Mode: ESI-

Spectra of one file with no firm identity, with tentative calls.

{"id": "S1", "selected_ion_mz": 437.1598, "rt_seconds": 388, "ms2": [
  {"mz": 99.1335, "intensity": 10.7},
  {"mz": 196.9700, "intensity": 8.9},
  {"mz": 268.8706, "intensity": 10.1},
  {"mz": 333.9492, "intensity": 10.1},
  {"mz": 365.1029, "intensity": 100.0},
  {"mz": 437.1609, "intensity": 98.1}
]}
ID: Ion C25H25O7-, likely [M-H]- of C25H26O7; structure open. A better scan would help confirm this. Estimated probability 0.78.
Peak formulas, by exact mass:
- 365.1029 C21H17O6-
- 437.1609 C25H25O7- precursor

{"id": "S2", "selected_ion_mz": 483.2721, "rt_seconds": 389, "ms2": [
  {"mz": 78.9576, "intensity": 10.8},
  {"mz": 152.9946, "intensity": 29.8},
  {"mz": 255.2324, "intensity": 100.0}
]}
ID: Tentatively the lipid LPG 16:0 (C22H45O9P, [M-H]-). Estimated probability 0.64.
Peak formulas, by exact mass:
- 152.9946 C3H6O5P-
- 255.2324 C16H31O2-

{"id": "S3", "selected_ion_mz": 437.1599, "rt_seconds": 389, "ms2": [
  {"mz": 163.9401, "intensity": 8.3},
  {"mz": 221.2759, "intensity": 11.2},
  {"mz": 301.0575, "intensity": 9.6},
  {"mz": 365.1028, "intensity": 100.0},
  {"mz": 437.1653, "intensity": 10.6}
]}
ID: Ion C25H25O7-, likely [M-H]- of C25H26O7; structure open. A better scan would help confirm this. Estimated probability 0.78.
Peak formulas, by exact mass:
- 365.1028 C21H17O6-

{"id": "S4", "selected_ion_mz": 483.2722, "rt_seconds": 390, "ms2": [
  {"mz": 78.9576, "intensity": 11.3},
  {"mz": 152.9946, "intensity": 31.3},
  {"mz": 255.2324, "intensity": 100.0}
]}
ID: Tentatively the lipid LPG 16:0 (C22H45O9P, [M-H]-). Estimated probability 0.64.
Peak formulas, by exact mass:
- 152.9946 C3H6O5P-
- 255.2324 C16H31O2-

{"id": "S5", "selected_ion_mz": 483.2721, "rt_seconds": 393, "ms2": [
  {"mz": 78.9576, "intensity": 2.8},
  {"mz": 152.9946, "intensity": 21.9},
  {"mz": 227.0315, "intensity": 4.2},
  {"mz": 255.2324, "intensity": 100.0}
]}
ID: Tentatively the lipid LPG 16:0 (C22H45O9P, [M-H]-). Estimated probability 0.65.
Peak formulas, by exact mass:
- 152.9946 C3H6O5P-
- 227.0315 C6H12O7P-
- 255.2324 C16H31O2-

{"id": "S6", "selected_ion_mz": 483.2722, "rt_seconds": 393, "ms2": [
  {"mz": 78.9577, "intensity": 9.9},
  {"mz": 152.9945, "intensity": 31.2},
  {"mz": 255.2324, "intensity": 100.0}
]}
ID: Tentatively the lipid LPG 16:0 (C22H45O9P, [M-H]-). Estimated probability 0.64.
Peak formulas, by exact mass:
- 78.9577 O3P-
- 152.9945 C3H6O5P-
- 255.2324 C16H31O2-

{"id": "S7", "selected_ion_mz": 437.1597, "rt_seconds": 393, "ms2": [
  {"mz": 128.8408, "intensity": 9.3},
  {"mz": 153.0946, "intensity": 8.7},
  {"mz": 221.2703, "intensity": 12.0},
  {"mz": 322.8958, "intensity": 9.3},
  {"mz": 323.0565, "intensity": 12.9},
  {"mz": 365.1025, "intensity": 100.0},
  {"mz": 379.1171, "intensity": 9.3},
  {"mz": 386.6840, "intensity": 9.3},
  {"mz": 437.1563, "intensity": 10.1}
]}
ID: Ion C25H25O7-, likely [M-H]- of C25H26O7; structure open. Estimated probability 0.82.
Possible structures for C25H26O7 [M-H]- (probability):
- CC(C)=CCc1c2c(c(O)c3c(=O)c(-c4ccc(O)c(O)c4)coc13)CC(C(C)(C)O)O2, p=0.12
- other, p=0.88
Peak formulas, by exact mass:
- 323.0565 C18H11O6-
- 365.1025 C21H17O6-
- 379.1171 C22H19O6-
- 437.1563 C25H25O7- precursor

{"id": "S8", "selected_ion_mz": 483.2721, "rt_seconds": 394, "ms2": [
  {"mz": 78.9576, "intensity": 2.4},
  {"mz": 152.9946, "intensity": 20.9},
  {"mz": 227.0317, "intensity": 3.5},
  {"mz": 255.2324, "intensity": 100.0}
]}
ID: Tentatively the lipid LPG 16:0 (C22H45O9P, [M-H]-). Estimated probability 0.65.
Peak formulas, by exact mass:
- 152.9946 C3H6O5P-
- 255.2324 C16H31O2-

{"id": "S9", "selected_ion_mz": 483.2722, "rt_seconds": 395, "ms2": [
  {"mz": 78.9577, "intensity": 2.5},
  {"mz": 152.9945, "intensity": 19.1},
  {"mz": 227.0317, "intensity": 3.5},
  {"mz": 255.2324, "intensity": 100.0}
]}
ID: Tentatively the lipid LPG 16:0 (C22H45O9P, [M-H]-). Estimated probability 0.65.
Peak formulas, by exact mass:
- 152.9945 C3H6O5P-
- 255.2324 C16H31O2-

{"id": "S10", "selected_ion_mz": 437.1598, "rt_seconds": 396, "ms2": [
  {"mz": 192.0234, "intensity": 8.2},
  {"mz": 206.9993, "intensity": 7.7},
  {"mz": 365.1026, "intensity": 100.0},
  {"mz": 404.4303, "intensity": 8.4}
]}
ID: Ion C25H25O7-, likely [M-H]- of C25H26O7; structure open. A better scan would help confirm this. Estimated probability 0.78.
Peak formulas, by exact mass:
- 365.1026 C21H17O6-

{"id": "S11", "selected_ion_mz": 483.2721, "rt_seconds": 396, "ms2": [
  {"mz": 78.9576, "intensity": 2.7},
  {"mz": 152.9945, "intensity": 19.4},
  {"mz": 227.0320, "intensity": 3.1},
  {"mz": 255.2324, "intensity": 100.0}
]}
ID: Tentatively the lipid LPG 16:0 (C22H45O9P, [M-H]-). Estimated probability 0.65.
Peak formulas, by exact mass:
- 152.9945 C3H6O5P-
- 255.2324 C16H31O2-

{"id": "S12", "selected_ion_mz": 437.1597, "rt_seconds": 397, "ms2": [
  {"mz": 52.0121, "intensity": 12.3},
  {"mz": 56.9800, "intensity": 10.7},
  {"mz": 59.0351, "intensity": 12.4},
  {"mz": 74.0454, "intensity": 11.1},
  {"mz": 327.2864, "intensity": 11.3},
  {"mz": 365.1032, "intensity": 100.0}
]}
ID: Ion C25H25O7-, likely [M-H]- of C25H26O7; structure open. A better scan would help confirm this. Estimated probability 0.79.
Peak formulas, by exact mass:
- 365.1032 C21H17O6-

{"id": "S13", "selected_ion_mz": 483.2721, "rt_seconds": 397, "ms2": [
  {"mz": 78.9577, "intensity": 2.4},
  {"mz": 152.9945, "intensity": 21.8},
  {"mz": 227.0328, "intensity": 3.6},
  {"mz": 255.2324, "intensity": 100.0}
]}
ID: Tentatively the lipid LPG 16:0 (C22H45O9P, [M-H]-). Estimated probability 0.65.
Peak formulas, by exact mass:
- 152.9945 C3H6O5P-
- 255.2324 C16H31O2-

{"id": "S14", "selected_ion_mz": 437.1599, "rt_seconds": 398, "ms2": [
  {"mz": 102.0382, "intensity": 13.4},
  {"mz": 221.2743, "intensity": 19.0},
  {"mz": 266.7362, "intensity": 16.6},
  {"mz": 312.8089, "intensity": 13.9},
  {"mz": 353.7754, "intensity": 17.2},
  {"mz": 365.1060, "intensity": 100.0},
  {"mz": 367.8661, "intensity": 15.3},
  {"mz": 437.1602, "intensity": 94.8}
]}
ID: Best ion formula, uncertain: C25H25O7-. A better scan would help confirm this.

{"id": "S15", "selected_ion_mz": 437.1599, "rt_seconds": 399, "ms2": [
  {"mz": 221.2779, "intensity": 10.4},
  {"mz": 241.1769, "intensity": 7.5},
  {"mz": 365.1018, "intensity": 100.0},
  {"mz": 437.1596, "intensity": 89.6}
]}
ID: Best ion formula, uncertain: C25H25O7-. Estimated probability 0.68.
Possible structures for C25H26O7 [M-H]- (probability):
- CC(C)=CCc1c2c(c(O)c3c(=O)c(-c4ccc(O)c(O)c4)coc13)CC(C(C)(C)O)O2, p=0.13
- other, p=0.87
Peak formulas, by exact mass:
- 365.1018 C21H17O6-
- 437.1596 C25H25O7- precursor

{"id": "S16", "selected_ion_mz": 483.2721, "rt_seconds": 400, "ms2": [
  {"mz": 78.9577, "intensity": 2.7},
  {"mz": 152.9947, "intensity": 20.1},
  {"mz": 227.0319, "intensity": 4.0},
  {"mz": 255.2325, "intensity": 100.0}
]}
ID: Tentatively the lipid LPG 16:0 (C22H45O9P, [M-H]-). Estimated probability 0.65.
Peak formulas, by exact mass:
- 152.9947 C3H6O5P-
- 227.0319 C6H12O7P-
- 255.2325 C16H31O2-

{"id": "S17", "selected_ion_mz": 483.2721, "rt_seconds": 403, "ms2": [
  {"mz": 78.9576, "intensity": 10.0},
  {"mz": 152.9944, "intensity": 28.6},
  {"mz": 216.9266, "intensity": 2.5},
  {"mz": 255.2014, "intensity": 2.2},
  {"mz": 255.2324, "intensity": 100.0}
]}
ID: Tentatively the lipid LPG 16:0 (C22H45O9P, [M-H]-). Estimated probability 0.64.
Peak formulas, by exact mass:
- 152.9944 C3H6O5P-
- 255.2324 C16H31O2-

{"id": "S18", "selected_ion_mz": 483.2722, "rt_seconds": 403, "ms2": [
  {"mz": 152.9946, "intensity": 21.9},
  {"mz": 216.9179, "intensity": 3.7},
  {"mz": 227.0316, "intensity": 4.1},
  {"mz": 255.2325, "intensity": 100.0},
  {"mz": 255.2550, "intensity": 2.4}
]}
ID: Tentatively the lipid LPG 16:0 (C22H45O9P, [M-H]-). Estimated probability 0.64.
Peak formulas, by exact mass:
- 152.9946 C3H6O5P-
- 227.0316 C6H12O7P-
- 255.2325 C16H31O2-

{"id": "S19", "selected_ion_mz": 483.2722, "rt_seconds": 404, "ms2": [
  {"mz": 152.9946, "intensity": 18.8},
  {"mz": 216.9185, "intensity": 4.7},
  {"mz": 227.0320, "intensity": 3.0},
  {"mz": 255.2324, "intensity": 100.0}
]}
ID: Tentatively the lipid LPG 16:0 (C22H45O9P, [M-H]-). Estimated probability 0.65.
Peak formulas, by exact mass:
- 152.9946 C3H6O5P-
- 255.2324 C16H31O2-

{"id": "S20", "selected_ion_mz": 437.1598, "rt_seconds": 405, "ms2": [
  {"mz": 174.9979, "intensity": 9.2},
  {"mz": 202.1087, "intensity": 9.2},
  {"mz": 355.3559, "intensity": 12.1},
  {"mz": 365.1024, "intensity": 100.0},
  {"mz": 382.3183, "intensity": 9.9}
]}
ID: Ion C25H25O7-, likely [M-H]- of C25H26O7; structure open. Class: Isoflavonoids. A better scan would help confirm this. Estimated probability 0.93.
Possible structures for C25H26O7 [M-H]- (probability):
- CC(C)=CCc1c2c(c3occ(-c4ccc(O)c(O)c4)c(=O)c3c1O)CC(O)C(C)(C)O2, p=0.17
- millewanin G, C=C(C)C(O)Cc1c(O)c(CC=C(C)C)c2occ(-c3ccc(O)c(O)c3)c(=O)c2c1O, p=0.03
- other, p=0.80
Peak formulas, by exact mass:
- 365.1024 C21H17O6-

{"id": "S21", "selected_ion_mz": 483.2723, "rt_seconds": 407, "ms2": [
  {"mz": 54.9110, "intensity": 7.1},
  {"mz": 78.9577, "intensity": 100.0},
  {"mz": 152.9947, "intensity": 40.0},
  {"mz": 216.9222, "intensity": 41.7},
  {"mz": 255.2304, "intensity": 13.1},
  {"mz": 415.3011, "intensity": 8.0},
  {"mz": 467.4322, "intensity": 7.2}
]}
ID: Probably LPG 16:0, C22H45O9P, as [M-H]-. Estimated probability 0.71.
Peak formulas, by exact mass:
- 78.9577 O3P-
- 152.9947 C3H6O5P-
- 255.2304 C16H31O2-

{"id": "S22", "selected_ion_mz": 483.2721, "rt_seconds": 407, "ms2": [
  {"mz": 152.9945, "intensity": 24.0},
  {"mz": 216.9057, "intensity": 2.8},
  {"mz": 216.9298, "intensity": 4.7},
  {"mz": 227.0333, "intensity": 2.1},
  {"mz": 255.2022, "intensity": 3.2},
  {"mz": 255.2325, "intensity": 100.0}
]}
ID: Tentatively the lipid LPG 16:0 (C22H45O9P, [M-H]-). Estimated probability 0.64.
Peak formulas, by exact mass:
- 152.9945 C3H6O5P-
- 255.2325 C16H31O2-

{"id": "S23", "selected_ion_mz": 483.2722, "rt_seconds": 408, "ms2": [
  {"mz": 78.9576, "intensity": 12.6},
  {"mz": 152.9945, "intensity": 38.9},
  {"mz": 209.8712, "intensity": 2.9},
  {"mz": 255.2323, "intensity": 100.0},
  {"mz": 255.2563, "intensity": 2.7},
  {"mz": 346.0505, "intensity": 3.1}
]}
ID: Probably LPG 16:0, C22H45O9P, as [M-H]-. Estimated probability 0.80.
Peak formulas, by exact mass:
- 152.9945 C3H6O5P-
- 255.2323 C16H31O2-

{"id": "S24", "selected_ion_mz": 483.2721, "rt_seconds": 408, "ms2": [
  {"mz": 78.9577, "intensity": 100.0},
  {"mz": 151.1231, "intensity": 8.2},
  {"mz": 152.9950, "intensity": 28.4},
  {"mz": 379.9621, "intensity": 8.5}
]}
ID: Tentatively the lipid LPA 18:0 (C21H43O7P, [M+HCOO]-). Estimated probability 0.53.
Peak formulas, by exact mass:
- 78.9577 O3P-
- 152.9950 C3H6O5P-

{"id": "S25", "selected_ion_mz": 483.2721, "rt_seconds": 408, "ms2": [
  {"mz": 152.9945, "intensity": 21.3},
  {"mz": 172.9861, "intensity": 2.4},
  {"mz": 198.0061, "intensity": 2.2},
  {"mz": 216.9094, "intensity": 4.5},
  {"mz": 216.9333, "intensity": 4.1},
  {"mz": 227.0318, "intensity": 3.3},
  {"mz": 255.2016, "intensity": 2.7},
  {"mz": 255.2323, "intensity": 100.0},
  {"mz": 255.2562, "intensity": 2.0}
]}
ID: Tentatively the lipid LPG 16:0 (C22H45O9P, [M-H]-). Estimated probability 0.64.
Peak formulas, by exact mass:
- 152.9945 C3H6O5P-
- 255.2323 C16H31O2-

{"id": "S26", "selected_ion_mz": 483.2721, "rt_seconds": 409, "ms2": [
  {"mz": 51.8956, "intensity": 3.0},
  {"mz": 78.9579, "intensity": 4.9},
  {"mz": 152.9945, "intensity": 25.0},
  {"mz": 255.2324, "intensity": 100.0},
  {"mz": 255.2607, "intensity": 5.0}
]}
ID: Probably LPG 16:0, C22H45O9P, as [M-H]-. Estimated probability 0.80.
Peak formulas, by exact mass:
- 78.9579 O3P-
- 152.9945 C3H6O5P-
- 255.2324 C16H31O2-

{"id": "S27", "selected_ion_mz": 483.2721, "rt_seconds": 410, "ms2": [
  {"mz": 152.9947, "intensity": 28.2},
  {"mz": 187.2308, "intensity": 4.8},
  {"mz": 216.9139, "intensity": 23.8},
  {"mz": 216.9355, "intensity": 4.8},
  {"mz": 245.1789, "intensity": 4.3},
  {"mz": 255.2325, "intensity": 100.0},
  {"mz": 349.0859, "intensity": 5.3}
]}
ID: Probably LPG 16:0, C22H45O9P, as [M-H]-. Estimated probability 0.72.
Peak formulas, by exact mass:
- 152.9947 C3H6O5P-
- 255.2325 C16H31O2-

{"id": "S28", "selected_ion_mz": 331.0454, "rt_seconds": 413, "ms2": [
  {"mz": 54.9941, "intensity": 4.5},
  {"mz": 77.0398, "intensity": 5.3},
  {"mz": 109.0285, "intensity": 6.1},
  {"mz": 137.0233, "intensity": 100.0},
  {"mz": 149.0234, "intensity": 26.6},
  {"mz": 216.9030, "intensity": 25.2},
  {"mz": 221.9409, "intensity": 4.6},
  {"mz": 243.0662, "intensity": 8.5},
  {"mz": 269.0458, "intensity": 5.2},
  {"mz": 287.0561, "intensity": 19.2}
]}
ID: Ion C16H11O8-, likely [M-H]- of C16H12O8; structure open. A better scan would help confirm this. Estimated probability 0.92.
Possible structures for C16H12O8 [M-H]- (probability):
- Cc1cc(O)c(O)c2c1C(=O)Oc1cc(O)c(C(=O)O)c(C)c1O2 (in silico), p=0.08
- Cc1cc(O)c(C(=O)c2c(O)cc(O)cc2C(=O)C(=O)O)c(O)c1 (in silico), p=0.04
- other, p=0.88
Peak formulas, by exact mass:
- 77.0398 C6H5-
- 109.0285 C6H5O2-
- 137.0233 C7H5O3-
- 149.0234 C8H5O3-
- 243.0662 C14H11O4-
- 269.0458 C15H9O5-
- 287.0561 C15H11O6-

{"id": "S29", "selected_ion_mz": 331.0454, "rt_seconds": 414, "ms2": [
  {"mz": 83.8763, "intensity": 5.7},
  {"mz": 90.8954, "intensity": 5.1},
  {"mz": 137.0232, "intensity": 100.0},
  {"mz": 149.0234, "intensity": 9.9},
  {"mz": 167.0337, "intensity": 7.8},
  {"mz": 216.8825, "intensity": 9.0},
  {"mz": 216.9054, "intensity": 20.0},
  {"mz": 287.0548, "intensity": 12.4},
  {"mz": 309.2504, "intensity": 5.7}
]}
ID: Ion C16H11O8-, likely [M-H]- of C16H12O8; structure open. A better scan would help confirm this. Estimated probability 0.92.
Possible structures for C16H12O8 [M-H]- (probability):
- Cc1cc(O)c(O)c2c1C(=O)Oc1cc(O)c(C(=O)O)c(C)c1O2 (in silico), p=0.08
- Cc1cc(O)c(C(=O)c2c(O)cc(O)cc2C(=O)C(=O)O)c(O)c1 (in silico), p=0.04
- other, p=0.88
Peak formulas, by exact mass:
- 137.0232 C7H5O3-
- 149.0234 C8H5O3-
- 167.0337 C8H7O4-
- 287.0548 C15H11O6-
